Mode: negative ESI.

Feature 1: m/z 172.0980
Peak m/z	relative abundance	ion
93.0346	25
128.1082	44	C7H14NO-
130.0874	999	C6H12NO2-
172.0976	162	C8H14NO3- precursor
Call: [M-H]- of C8H15NO3; a weak lead is N-acetyl-l-leucine, CC(=O)NC(CC(C)C)C(=O)O or something close to it. Confidence 0.52. Energy setting: 27.5.
Structure candidates for C8H15NO3 [M-H]-, most likely first: 0.52 N-acetyl-l-leucine, CC(=O)NC(CC(C)C)C(=O)O | 0.19 N-Acetyl-allo-isoleucine, CCC(C)C(NC(C)=O)C(=O)O | 0.29 something else

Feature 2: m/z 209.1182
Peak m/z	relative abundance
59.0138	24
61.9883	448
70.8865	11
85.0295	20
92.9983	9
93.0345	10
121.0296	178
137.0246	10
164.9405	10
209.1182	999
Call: Ion formula probably C12H17O3-. Energy setting: 27.5.

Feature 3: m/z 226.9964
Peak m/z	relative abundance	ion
57.0346	88	C3H5O-
59.0137	53	C2H3O2-
68.9980	32
71.0139	293	C3H3O2-
72.9931	32
73.0295	50	C3H5O2-
83.0139	112	C4H3O2-
85.0296	144	C4H5O2-
87.0087	44	C3H3O3-
97.0659	31
99.0088	519	C4H3O3-
101.0245	28
111.0089	392	C5H3O3-
112.9881	999	C4HO4-
115.0035	39
129.0195	250	C5H5O4-
139.0765	119
142.9986	98	C5H3O5-
167.0717	117
173.0091	352	C6H5O6-
191.0193	78	C6H7O7-
226.9965	193	C6H8ClO7- precursor
Call: Likely formula C6H9ClO7 ([M-H]-, ion C6H8ClO7-). Confidence 0.80. Energy setting: 27.5.
Structure candidates, most likely first: 0.08 O=C1OC(C(O)CO)C2(O)OC12O as [M+Cl]- | 0.07 5-[(1S)-1,2-dihydroxyethyl]-4-hydroperoxyoxolane-2,3-dione, O=C1OC(C(O)CO)C(OO)C1=O as [M+Cl]- | 0.06 5-[(1S)-1,2-dihydroxyethyl]-3,3-dihydroxyoxolane-2,4-dione, O=C1OC(C(O)CO)C(=O)C1(O)O as [M+Cl]- | 0.04 O=C(O)C(O)C(O)C(Cl)C(O)C(=O)O as [M-H]- (in silico) | 0.75 something else

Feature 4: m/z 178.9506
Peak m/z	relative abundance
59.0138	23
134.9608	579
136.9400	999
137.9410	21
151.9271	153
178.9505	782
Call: Reads as inorganic or metal-containing ion. Confidence 0.80. Energy setting: 27.5.

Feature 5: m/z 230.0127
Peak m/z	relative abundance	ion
73.0117	64	C3H5S-
82.0299	61	C4H4NO-
96.0455	283	C5H6NO-
98.9907	62	C4H3OS-
108.0455	331	C6H6NO-
114.0019	797	C4H4NOS-
142.0331	999	C6H8NOS-
186.0229	403	C7H8NO3S-
230.0126	988	C8H8NO5S- precursor
Call: Tentatively O=C(O)C1CSC2(C(=O)O)CCC(=O)N12 (C8H9NO5S, [M-H]-). Confidence 0.54. Energy setting: 27.5.
Structure candidates for C8H9NO5S [M-H]-, most likely first: 0.54 O=C(O)C1CSC2(C(=O)O)CCC(=O)N12 | 0.46 something else

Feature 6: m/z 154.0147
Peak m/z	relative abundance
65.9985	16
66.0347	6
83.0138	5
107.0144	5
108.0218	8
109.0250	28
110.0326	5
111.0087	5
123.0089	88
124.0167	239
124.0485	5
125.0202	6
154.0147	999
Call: Tentatively 4-Nitrocatechol, O=[N+]([O-])c1ccc(O)c(O)c1 (C6H5NO4, [M-H]-). Energy setting: 27.5.

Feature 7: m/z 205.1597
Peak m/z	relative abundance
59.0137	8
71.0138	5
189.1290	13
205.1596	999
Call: Likely formula C14H22O ([M-H]-, ion C14H21O-). Energy setting: 27.5.

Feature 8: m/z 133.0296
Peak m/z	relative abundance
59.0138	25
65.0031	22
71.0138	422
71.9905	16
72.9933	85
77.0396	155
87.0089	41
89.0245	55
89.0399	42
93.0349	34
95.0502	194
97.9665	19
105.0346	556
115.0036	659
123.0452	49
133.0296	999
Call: Likely formula C8H6O2 ([M-H]-, ion C8H5O2-). Energy setting: 27.5.

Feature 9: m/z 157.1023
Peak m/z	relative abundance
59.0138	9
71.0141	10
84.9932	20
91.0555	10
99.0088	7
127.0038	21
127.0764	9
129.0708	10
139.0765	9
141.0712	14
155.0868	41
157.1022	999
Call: Likely formula C12H14 ([M-H]-, ion C12H13-). Energy setting: 27.5.

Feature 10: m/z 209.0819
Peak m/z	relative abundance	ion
69.9872	31
85.0294	28
121.0295	94	C7H5O2-
123.0451	41	C7H7O2-
151.0401	239	C8H7O3-
179.0349	911	C9H7O4-
194.0584	999	C10H10O4-•
195.0619	29
209.0818	361	C11H13O4- precursor
Call: Tentatively Sinapyl alcohol, COc1cc(C=CCO)cc(OC)c1O (C11H14O4, [M-H]-). Confidence 0.60. Energy setting: 27.5.
Structure candidates for C11H14O4 [M-H]-, most likely first: 0.60 Sinapyl alcohol, COc1cc(C=CCO)cc(OC)c1O | 0.04 Propiosyringone, CCC(=O)c1cc(OC)c(O)c(OC)c1 | 0.36 something else

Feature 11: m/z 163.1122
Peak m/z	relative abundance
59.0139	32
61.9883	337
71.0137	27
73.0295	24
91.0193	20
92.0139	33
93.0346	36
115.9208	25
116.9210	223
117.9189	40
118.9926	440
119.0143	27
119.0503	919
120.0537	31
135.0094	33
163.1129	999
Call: Ion formula C11H15O-; adduct and structure open. Energy setting: 27.5.

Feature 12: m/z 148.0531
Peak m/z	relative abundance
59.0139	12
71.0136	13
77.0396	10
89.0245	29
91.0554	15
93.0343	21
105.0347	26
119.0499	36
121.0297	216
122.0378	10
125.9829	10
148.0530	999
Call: By mass alone: 93.0343 C6H5O-, 91.0554 C7H7-. No formula scored well. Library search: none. Energy setting: 27.5.

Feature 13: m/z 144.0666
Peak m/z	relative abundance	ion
58.9401	7
64.0396	8
71.0139	49	C3H3O2-
82.0298	13	C4H4NO-
98.0613	16	C5H8NO-
126.0561	52	C6H8NO2-
142.0513	63
144.0667	999	C6H10NO3- precursor
Call: Ion formula C6H10NO3-; adduct and structure open. Confidence 1.00. Energy setting: 27.5.

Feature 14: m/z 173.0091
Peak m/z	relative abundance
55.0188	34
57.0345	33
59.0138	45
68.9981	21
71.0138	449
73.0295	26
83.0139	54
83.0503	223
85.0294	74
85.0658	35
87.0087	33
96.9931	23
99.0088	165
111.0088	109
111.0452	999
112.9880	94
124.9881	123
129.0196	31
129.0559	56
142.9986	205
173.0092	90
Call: Ion formula C6H5O6-; adduct and structure open. Some main peaks are unassigned, so the spectrum may be mixed. Energy setting: 27.5.

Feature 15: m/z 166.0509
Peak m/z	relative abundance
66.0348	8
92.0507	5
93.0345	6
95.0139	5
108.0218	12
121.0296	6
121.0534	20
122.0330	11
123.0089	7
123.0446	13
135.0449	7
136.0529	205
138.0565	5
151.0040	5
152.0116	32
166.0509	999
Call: Likely formula C8H9NO3 ([M-H]-, ion C8H8NO3-). Energy setting: 27.5.

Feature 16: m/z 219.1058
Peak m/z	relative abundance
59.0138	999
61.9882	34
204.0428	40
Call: By mass alone: 59.0138 C2H3O2-. Ranked ion formulas (unconfirmed): C10H19O3S- (57% of fragment height). If right, neutral C10H20O3S, [M-H]-. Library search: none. Energy setting: 27.5.

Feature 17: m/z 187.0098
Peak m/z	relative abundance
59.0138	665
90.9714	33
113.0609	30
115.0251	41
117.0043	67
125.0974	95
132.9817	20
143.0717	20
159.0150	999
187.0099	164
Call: Neutral losses: CO to 159.0150. No formula scored well. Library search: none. Energy setting: 27.5.

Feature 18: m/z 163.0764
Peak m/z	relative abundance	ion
119.0502	85	C8H7O-
147.0452	29
148.0530	999	C9H8O2-•
149.0562	24
163.0764	49	C10H11O2- precursor
Call: Likely formula C10H12O2 ([M-H]-, ion C10H11O2-). Confidence 0.99. Energy setting: 27.5.
Structure candidates for C10H12O2 [M-H]-, most likely first: 0.24 Isoeugenol, CC=Cc1ccc(O)c(OC)c1 | 0.11 Chavibetol, C=CCc1ccc(OC)c(O)c1 | 0.04 o-Eugenol, C=CCc1cccc(OC)c1O | 0.61 something else

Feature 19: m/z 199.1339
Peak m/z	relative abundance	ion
59.0136	10	C2H3O2-
61.9883	8
67.0188	7
71.0139	6
71.0500	6
83.0139	9	C4H3O2-
83.0504	7
92.9982	7
99.0088	13	C4H3O3-
99.0817	6
111.0090	20
113.0244	12	C5H5O3-
127.0037	6
136.9879	9
155.1077	23	C9H15O2-
162.8389	11
163.1123	10	C11H15O-
164.8361	14
169.1234	51	C10H17O2-
181.1234	190	C11H17O2-
197.1183	17
199.1340	999	C11H19O3- precursor
Call: Tentatively the lipid FA 11:1;O (C11H20O3, [M-H]-). Confidence 0.57. Energy setting: 27.5.

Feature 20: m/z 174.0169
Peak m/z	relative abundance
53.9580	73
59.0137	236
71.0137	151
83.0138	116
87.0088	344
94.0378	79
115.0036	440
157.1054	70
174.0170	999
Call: By mass alone: 115.0036 C4H3O4-, 83.0138 C4H3O2-, 71.0137 C3H3O2-, 59.0137 C2H3O2-. No formula scored well. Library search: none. Energy setting: 27.5.

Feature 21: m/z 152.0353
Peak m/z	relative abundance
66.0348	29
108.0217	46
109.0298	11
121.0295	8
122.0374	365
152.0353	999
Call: Ion formula C7H6NO3-; adduct and structure open. Energy setting: 27.5.

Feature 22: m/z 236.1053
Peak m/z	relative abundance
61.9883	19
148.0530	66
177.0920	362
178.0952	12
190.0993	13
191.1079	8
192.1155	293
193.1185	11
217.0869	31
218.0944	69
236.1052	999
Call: Neutral losses: H2O to 218.0944, CO2 to 192.1155. No formula scored well. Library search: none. Energy setting: 27.5.

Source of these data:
Species named by the depositors: Melia azedarach
Instrument: Q Exactive
Title: Reference metabolome of Melia azedarach, several tissues, redundant spectra removed
